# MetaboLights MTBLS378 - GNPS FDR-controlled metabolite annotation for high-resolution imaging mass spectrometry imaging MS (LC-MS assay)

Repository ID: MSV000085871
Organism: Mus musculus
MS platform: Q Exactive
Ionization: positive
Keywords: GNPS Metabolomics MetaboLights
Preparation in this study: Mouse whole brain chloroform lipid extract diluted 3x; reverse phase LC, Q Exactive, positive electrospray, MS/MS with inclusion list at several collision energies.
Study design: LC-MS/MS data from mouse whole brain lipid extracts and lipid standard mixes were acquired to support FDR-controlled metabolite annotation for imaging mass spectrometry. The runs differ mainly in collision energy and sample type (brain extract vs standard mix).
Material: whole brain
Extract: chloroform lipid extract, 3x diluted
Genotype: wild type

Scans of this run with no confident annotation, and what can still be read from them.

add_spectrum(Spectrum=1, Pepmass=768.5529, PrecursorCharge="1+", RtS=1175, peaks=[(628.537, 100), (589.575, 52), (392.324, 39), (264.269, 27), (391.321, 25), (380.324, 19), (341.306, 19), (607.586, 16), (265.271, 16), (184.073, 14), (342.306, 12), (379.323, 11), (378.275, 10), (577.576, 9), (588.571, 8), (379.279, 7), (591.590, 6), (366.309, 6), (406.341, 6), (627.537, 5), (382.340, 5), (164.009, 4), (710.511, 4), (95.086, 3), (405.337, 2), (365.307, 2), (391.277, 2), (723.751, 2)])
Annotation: Best ion formula, uncertain: C43H79NO8P+.
Assigned peaks: m/z 264.269 C18H34N+ | m/z 341.306 C21H41O3+ | m/z 379.323 C27H41N+• | m/z 391.321 C25H43O3+ | m/z 588.571 C39H74NO2+ (loss of C4H5O6P) | m/z 627.537 C41H71O4+ (loss of C2H8NO4P) | m/z 710.511 C40H73NO7P+ (loss of C3H6O)

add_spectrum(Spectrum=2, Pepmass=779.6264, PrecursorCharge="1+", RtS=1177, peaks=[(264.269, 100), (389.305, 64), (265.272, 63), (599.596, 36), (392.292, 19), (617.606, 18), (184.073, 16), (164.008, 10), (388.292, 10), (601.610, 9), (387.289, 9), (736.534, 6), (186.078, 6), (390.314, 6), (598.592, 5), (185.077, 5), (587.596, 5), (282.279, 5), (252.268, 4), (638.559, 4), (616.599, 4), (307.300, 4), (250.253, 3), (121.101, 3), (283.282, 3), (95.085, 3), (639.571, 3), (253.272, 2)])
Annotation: A weak lead: PC 34:0, C42H84NO8P, [M+NH4]+.
Assigned peaks: m/z 252.268 C17H34N+ | m/z 264.269 C18H34N+ | m/z 282.279 C18H36NO+ | m/z 387.289 C25H39O3+ | m/z 389.305 C25H41O3+ | m/z 390.314 C21H45NO3P+ | m/z 392.292 C20H43NO4P+ | m/z 598.592 C41H76NO+ (loss of CH12NO7P) | m/z 599.596 C38H79O4+ (loss of C4H9N2O4P)

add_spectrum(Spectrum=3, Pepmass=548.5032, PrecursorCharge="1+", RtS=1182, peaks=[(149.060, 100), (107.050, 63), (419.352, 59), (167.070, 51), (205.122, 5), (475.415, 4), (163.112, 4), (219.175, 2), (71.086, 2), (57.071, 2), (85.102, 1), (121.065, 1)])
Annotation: [M+NH4]+ of C35H62O3; probably Irganox 1076, CCCCCCCCCCCCCCCCCCOC(=O)CCc1cc(C(C)(C)C)c(O)c(C(C)(C)C)c1 or a near isomer.
Assigned peaks: m/z 107.050 C7H7O+ | m/z 149.060 C9H9O2+ | m/z 167.070 C9H11O3+ | m/z 205.122 C13H17O2+ | m/z 419.352 C27H47O3+ (loss of C8H19N) | m/z 475.415 C31H55O3+ (loss of C4H11N)
Ranked candidates for C35H62O3 [M+NH4]+: 0.73 Irganox 1076, CCCCCCCCCCCCCCCCCCOC(=O)CCc1cc(C(C)(C)C)c(O)c(C(C)(C)C)c1 | 0.05 octadecyl 3-(2,3-ditert-butyl-4-hydroxyphenyl)propanoate, CCCCCCCCCCCCCCCCCCOC(=O)CCc1ccc(O)c(C(C)(C)C)c1C(C)(C)C | 0.22 none of these

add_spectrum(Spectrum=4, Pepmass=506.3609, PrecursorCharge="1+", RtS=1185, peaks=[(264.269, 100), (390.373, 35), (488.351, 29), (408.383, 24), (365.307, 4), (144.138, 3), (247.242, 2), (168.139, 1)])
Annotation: Likely the lipid CerP 26:1;O2 (C26H52NO6P, [M+H]+).
Assigned peaks: m/z 264.269 C18H34N+ | m/z 408.383 C26H50NO2+ (loss of H3PO4) | m/z 488.351 C26H51NO5P+ (loss of H2O)

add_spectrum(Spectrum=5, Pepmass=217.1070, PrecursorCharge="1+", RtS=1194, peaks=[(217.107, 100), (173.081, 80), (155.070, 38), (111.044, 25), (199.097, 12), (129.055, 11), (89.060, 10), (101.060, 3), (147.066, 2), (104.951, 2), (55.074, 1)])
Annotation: Tentatively Lactone G (AA-DEG), O=C1CCCCC(=O)OCCOCCO1 (C10H16O5, [M+H]+). A better scan would help confirm this.
Assigned peaks: m/z 89.060 C4H9O2+ (loss of C6H8O3) | m/z 111.044 C6H7O2+ (loss of C4H10O3) | m/z 129.055 C6H9O3+ (loss of C4H8O2) | m/z 155.070 C8H11O3+ (loss of C2H6O2) | m/z 173.081 C8H13O4+ (loss of C2H4O) | m/z 199.097 C10H15O4+ (loss of H2O) | m/z 217.107 precursor
Ranked candidates for C10H16O5 [M+H]+: 0.58 Lactone G (AA-DEG), O=C1CCCCC(=O)OCCOCCO1 | 0.42 none of these

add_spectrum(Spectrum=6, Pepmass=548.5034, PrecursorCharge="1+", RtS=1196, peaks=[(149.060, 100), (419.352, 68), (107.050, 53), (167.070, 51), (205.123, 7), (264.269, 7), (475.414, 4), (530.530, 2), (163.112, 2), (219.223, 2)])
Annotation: [M+NH4]+ of C35H62O3; probably Irganox 1076, CCCCCCCCCCCCCCCCCCOC(=O)CCc1cc(C(C)(C)C)c(O)c(C(C)(C)C)c1 or a near isomer.
Assigned peaks: m/z 107.050 C7H7O+ | m/z 149.060 C9H9O2+ | m/z 167.070 C9H11O3+ | m/z 264.269 C18H34N+ | m/z 419.352 C27H47O3+ (loss of C8H19N)
Ranked candidates for C35H62O3 [M+NH4]+: 0.73 Irganox 1076, CCCCCCCCCCCCCCCCCCOC(=O)CCc1cc(C(C)(C)C)c(O)c(C(C)(C)C)c1 | 0.05 octadecyl 3-(2,3-ditert-butyl-4-hydroxyphenyl)propanoate, CCCCCCCCCCCCCCCCCCOC(=O)CCc1ccc(O)c(C(C)(C)C)c1C(C)(C)C | 0.22 none of these

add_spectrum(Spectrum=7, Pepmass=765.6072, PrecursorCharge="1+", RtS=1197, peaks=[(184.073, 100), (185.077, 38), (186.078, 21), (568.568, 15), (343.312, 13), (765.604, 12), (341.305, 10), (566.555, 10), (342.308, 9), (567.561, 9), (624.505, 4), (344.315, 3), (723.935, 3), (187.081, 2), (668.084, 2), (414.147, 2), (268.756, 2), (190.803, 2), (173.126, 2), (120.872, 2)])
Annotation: A weak lead: PC 33:0, C41H82NO8P, [M+NH4]+.
Assigned peaks: m/z 341.305 C21H41O3+ | m/z 568.568 C36H74NO3+ (loss of C5H12NO5P) | m/z 765.604 precursor

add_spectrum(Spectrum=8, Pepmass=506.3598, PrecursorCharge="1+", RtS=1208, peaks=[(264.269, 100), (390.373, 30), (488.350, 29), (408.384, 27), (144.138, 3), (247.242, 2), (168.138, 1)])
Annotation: Likely the lipid CerP 26:1;O2 (C26H52NO6P, [M+H]+).
Assigned peaks: m/z 264.269 C18H34N+ | m/z 408.384 C26H50NO2+ (loss of H3PO4) | m/z 488.350 C26H51NO5P+ (loss of H2O)

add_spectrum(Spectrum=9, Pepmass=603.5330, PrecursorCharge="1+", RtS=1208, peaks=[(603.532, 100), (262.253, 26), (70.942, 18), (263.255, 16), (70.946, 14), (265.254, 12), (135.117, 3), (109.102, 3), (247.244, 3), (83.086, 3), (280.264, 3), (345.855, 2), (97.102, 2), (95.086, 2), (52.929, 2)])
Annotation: Best ion formula, uncertain: C39H71O4+. A better scan would help confirm this.

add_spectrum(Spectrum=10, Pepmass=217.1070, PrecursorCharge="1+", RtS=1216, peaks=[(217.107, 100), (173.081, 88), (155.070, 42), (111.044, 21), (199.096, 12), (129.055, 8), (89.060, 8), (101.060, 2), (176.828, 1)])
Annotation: Ion C10H17O5+, likely [M+H]+ of C10H16O5; structure open. A better scan would help confirm this.
Assigned peaks: m/z 89.060 C4H9O2+ (loss of C6H8O3) | m/z 111.044 C6H7O2+ (loss of C4H10O3) | m/z 129.055 C6H9O3+ (loss of C4H8O2) | m/z 155.070 C8H11O3+ (loss of C2H6O2) | m/z 173.081 C8H13O4+ (loss of C2H4O) | m/z 199.096 C10H15O4+ (loss of H2O) | m/z 217.107 precursor
Ranked candidates: 0.23 Lactone G (AA-DEG), O=C1CCCCC(=O)OCCOCCO1 as [M+H]+ | 0.04 bis(2-hydroxyethyl) hexanedioate, O=C(CCCCC(=O)OCCO)OCCO as [M+H-H2O]+ | 0.73 none of these

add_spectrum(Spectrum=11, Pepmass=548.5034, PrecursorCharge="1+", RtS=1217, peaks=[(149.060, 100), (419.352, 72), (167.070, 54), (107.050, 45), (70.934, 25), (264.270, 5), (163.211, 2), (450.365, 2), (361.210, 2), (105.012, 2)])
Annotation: [M+NH4]+ of C35H62O3; probably Irganox 1076, CCCCCCCCCCCCCCCCCCOC(=O)CCc1cc(C(C)(C)C)c(O)c(C(C)(C)C)c1 or a near isomer. Likely class: Fatty Acyls.
Assigned peaks: m/z 107.050 C7H7O+ | m/z 149.060 C9H9O2+ | m/z 167.070 C9H11O3+ | m/z 419.352 C27H47O3+ (loss of C8H19N)
Ranked candidates for C35H62O3 [M+NH4]+: 0.71 Irganox 1076, CCCCCCCCCCCCCCCCCCOC(=O)CCc1cc(C(C)(C)C)c(O)c(C(C)(C)C)c1 | 0.05 octadecyl 3-(2,3-ditert-butyl-4-hydroxyphenyl)propanoate, CCCCCCCCCCCCCCCCCCOC(=O)CCc1ccc(O)c(C(C)(C)C)c1C(C)(C)C | 0.24 none of these

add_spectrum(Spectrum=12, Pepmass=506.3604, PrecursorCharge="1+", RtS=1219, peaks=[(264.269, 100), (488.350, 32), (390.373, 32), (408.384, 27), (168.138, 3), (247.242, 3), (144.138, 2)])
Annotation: Likely the lipid CerP 26:1;O2 (C26H52NO6P, [M+H]+).
Assigned peaks: m/z 264.269 C18H34N+ | m/z 408.384 C26H50NO2+ (loss of H3PO4) | m/z 488.350 C26H51NO5P+ (loss of H2O)

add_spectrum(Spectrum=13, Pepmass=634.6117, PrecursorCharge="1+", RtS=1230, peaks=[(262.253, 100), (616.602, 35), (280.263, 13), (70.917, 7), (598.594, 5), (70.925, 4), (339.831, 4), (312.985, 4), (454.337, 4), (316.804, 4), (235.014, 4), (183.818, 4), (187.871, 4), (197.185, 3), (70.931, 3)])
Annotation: Best ion formula, uncertain: C41H80NO3+. A better scan would help confirm this.
Assigned peaks: m/z 262.253 C18H32N+ | m/z 280.263 C18H34NO+ | m/z 598.594 C41H76NO+ (loss of 2 H2O) | m/z 616.602 C41H78NO2+ (loss of H2O)

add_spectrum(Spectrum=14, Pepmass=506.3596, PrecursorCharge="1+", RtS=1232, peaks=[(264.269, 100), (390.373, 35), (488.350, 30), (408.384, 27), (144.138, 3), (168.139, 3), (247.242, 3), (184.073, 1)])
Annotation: Likely the lipid CerP 26:1;O2 (C26H52NO6P, [M+H]+).
Assigned peaks: m/z 264.269 C18H34N+ | m/z 408.384 C26H50NO2+ (loss of H3PO4) | m/z 488.350 C26H51NO5P+ (loss of H2O)

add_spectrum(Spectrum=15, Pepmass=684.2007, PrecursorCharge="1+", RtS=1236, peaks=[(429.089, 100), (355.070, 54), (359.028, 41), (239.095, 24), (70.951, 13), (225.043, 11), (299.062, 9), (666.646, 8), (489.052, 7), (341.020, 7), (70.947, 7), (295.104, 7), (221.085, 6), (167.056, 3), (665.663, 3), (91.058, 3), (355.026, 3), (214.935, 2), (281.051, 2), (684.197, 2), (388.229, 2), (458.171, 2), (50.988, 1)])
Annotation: Likely siloxane background ion.

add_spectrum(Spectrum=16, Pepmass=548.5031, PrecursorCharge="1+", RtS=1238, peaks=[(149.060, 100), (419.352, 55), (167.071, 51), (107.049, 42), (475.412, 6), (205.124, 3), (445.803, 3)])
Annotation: [M+NH4]+ of C35H62O3; probably Irganox 1076, CCCCCCCCCCCCCCCCCCOC(=O)CCc1cc(C(C)(C)C)c(O)c(C(C)(C)C)c1 or a near isomer.
Assigned peaks: m/z 107.049 C7H7O+ | m/z 149.060 C9H9O2+ | m/z 167.071 C9H11O3+ | m/z 419.352 C27H47O3+ (loss of C8H19N)
Ranked candidates for C35H62O3 [M+NH4]+: 0.73 Irganox 1076, CCCCCCCCCCCCCCCCCCOC(=O)CCc1cc(C(C)(C)C)c(O)c(C(C)(C)C)c1 | 0.05 octadecyl 3-(2,3-ditert-butyl-4-hydroxyphenyl)propanoate, CCCCCCCCCCCCCCCCCCOC(=O)CCc1ccc(O)c(C(C)(C)C)c1C(C)(C)C | 0.22 none of these

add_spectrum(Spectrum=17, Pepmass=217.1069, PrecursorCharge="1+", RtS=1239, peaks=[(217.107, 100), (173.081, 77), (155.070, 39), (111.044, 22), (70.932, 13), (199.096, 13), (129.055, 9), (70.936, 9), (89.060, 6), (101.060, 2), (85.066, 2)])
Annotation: Tentatively Lactone G (AA-DEG), O=C1CCCCC(=O)OCCOCCO1 (C10H16O5, [M+H]+). A better scan would help confirm this.
Assigned peaks: m/z 89.060 C4H9O2+ (loss of C6H8O3) | m/z 111.044 C6H7O2+ (loss of C4H10O3) | m/z 129.055 C6H9O3+ (loss of C4H8O2) | m/z 155.070 C8H11O3+ (loss of C2H6O2) | m/z 173.081 C8H13O4+ (loss of C2H4O) | m/z 199.096 C10H15O4+ (loss of H2O) | m/z 217.107 precursor
Ranked candidates for C10H16O5 [M+H]+: 0.58 Lactone G (AA-DEG), O=C1CCCCC(=O)OCCOCCO1 | 0.42 none of these

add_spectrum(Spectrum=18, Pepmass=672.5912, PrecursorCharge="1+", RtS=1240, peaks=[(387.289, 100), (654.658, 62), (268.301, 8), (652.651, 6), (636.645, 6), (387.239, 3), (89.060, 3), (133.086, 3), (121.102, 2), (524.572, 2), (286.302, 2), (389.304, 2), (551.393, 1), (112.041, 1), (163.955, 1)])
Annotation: Best ion formula, uncertain: C41H79NNaO4+. This ion alone may not settle the call.

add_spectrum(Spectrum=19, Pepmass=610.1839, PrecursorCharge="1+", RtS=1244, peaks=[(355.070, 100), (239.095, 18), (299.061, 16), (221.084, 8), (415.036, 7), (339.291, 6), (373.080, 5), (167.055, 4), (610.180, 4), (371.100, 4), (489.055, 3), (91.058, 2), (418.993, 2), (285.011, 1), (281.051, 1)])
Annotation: Likely siloxane background ion.
